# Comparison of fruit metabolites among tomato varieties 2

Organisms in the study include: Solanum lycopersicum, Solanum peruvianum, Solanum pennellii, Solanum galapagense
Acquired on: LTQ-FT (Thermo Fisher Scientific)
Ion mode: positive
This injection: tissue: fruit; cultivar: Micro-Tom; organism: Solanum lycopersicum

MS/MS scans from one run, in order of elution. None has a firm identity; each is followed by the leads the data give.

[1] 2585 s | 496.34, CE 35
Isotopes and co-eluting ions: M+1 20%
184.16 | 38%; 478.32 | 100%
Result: Best ion formula, uncertain: C24H51NO7P+. This scan alone may not settle the call.

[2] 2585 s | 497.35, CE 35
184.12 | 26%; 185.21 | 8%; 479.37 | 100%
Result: Best ion formula, uncertain: C24H51NO7P+. The selected precursor is its M+1 isotope peak.

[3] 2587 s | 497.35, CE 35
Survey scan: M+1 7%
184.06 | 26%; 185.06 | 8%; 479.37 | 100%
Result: Best ion formula, uncertain: C24H51NO7P+. The selected precursor is its M+1 isotope peak.
